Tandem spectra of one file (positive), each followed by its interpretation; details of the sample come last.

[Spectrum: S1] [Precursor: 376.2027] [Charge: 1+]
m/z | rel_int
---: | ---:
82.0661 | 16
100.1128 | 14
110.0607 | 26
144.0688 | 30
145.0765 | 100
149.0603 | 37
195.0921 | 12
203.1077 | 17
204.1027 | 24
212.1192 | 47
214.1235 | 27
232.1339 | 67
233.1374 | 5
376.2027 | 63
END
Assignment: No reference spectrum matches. Formula candidates: C23H26N3O2+ 0.74; C15H30N5O4S+ 0.10. The first would be C23H25N3O2 as [M+H]+. Fragments with one fitting formula: 145.0765 C9H9N2+, 110.0607 C6H8NO+, 100.1128 C6H14N+. Eluted at 590 s.

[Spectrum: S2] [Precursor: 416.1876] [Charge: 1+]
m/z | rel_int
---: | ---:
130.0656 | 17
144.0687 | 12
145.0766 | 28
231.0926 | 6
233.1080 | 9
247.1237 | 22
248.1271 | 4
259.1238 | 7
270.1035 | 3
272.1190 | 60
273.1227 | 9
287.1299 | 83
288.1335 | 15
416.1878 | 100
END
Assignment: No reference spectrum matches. No formula scored well. Fragments with one fitting formula: 145.0766 C9H9N2+, 130.0656 C9H8N+. Commonly read as 130.0656 (indole methylene), though other structures fit. Eluted at 556 s.

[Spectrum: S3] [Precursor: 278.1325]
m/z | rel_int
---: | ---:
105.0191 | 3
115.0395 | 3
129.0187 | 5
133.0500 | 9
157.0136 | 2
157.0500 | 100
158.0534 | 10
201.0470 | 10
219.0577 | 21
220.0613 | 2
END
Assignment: Likely Triethyl citrate, CCOC(=O)CC(O)(CC(=O)OCC)C(=O)OCC (C12H20O7, [M+H]+). Class: Carboxylic acids and derivatives. The selected precursor is its M+1 isotope peak. Estimated probability 0.85. Eluted at 567 s.

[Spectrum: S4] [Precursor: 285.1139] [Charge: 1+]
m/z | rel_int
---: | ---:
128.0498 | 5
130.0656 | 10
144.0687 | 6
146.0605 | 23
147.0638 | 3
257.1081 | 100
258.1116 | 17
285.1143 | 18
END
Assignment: Tentative composition C18H13N4+. Eluted at 579 s.

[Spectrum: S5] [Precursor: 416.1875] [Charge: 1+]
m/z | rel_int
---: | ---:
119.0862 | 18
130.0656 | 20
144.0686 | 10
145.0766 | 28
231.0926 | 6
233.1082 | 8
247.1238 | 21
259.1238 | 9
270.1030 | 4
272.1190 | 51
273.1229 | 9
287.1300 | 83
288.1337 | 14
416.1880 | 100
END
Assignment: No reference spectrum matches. No formula scored well. Fragments with one fitting formula: 145.0766 C9H9N2+, 130.0656 C9H8N+, 119.0862 C9H11+. Commonly read as 130.0656 (indole methylene), though other structures fit. Eluted at 598 s.

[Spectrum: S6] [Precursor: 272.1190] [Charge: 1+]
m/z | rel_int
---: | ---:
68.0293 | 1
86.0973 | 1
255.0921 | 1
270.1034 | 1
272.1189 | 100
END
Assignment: Ion C18H14N3+, likely [M+H]+ of C18H13N3; structure open. Eluted at 583 s.

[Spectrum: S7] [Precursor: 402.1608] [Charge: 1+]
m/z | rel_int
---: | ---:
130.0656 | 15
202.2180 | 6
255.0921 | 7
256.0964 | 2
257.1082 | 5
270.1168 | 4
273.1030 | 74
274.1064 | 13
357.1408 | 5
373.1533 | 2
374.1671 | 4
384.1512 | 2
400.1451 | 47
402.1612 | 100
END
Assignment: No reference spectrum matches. Formula candidates: C27H20N3O+ 0.22. Fragments with one fitting formula: 130.0656 C9H8N+. Commonly read as 130.0656 (indole methylene), though other structures fit. Eluted at 597 s.

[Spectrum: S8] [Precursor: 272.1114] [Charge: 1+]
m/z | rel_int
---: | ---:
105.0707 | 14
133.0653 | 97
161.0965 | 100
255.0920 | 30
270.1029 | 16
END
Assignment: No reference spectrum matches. No formula scored well. Fragments with one fitting formula: 161.0965 C11H13O+, 105.0707 C8H9+. Eluted at 599 s.

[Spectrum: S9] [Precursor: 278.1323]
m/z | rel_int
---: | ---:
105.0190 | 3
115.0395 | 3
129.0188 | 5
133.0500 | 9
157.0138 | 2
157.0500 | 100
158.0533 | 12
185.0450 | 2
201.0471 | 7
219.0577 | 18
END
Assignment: Likely Triethyl citrate, CCOC(=O)CC(O)(CC(=O)OCC)C(=O)OCC (C12H20O7, [M+H]+). Class: Carboxylic acids and derivatives. The selected precursor is its M+1 isotope peak. Estimated probability 0.85. Eluted at 589 s.

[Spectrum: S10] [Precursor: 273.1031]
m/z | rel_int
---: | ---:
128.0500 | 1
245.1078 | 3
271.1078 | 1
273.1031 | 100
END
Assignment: Ion C18H13N2O+, likely [M+H]+ of C18H12N2O; structure open. Estimated probability 0.74. Eluted at 571 s.

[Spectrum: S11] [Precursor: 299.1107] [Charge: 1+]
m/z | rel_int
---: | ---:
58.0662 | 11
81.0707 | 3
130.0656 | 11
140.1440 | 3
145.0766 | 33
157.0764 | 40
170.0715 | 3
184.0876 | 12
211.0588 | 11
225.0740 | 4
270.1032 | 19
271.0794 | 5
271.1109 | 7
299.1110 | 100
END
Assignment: Fragment formulas: 271.0794 C10H16NaO7+, 225.0740 C9H14NaO5+, 211.0588 C8H12NaO5+, 81.0707 C6H9+. Tentative composition C12H20NaO7+. Eluted at 583 s.

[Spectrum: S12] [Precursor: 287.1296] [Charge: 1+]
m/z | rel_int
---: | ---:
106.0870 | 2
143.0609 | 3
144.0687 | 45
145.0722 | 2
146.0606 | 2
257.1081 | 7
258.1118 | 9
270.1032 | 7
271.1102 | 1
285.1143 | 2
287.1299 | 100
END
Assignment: Tentative composition C18H15N4+. Estimated probability 0.64. Eluted at 601 s.

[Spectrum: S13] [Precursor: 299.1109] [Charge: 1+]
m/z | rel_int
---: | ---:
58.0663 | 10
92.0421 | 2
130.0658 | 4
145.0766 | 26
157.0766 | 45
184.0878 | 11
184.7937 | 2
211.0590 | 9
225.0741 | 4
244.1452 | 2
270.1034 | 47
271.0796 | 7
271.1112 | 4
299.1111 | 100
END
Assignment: Main product ions: 271.0796 C10H16NaO7+, 211.0590 C8H12NaO5+. Ion formula C12H20NaO7+; adduct and structure open. Eluted at 572 s.

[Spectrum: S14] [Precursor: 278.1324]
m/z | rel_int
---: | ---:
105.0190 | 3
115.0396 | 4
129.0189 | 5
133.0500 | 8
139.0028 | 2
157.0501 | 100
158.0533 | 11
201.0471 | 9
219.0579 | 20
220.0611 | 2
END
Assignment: Likely Triethyl citrate, CCOC(=O)CC(O)(CC(=O)OCC)C(=O)OCC (C12H20O7, [M+H]+). The selected precursor is its M+1 isotope peak. Estimated probability 0.85. Eluted at 578 s.

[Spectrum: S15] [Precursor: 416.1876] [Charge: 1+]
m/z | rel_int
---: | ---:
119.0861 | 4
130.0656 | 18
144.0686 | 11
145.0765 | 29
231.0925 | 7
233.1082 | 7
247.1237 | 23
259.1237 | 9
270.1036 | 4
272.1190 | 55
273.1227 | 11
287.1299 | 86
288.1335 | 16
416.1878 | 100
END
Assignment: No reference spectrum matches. No formula scored well. Fragments with one fitting formula: 145.0765 C9H9N2+, 130.0656 C9H8N+. Commonly read as 130.0656 (indole methylene), though other structures fit. Eluted at 577 s.

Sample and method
Sample origin: Homo sapiens
MS platform: Q Exactive
Study design: Human cell lines (HCT116, HEK293, MCF7, HepG2) were treated with the short-chain fatty acids acetate, propionate or butyrate, against untreated controls, to study effects on histone acetylation and SCFA metabolism. Metabolomics with 13C-labelled SCFAs and siRNA knockdowns of ACLY, ACSS2 and PCC were also run.
Run details: material: cultured cells; time: 1 h
Data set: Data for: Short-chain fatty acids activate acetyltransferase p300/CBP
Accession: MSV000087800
